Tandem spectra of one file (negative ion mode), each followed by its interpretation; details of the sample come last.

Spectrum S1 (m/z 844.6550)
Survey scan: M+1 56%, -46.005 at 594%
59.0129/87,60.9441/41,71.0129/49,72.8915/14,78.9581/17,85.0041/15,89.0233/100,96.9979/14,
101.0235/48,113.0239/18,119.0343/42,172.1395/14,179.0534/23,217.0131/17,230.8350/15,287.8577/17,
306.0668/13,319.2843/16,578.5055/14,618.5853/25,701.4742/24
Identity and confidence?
Ion formula probably C47H90NO11-. This scan alone may not settle the call. tR 730 s.

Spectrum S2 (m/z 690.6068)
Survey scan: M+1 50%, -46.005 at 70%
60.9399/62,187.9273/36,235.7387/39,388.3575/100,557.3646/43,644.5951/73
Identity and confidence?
Reads as inorganic or metal-containing ion. tR 730 s.

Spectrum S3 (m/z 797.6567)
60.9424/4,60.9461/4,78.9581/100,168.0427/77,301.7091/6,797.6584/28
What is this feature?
Ion formula probably C46H90N2O6P-. This ion alone may not settle the call. tR 729 s.

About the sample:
Sample origin: Danio rerio
MS platform: Thermo Q Exactive HF-X Orbitrap
Preparation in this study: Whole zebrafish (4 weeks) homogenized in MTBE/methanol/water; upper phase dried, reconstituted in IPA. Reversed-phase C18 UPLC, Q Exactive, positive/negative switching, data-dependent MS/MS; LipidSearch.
Time: 4 weeks
Material: muscle
Method: reversed phase C18, positive/negative switching, lipidomics
Genotype: wild type
This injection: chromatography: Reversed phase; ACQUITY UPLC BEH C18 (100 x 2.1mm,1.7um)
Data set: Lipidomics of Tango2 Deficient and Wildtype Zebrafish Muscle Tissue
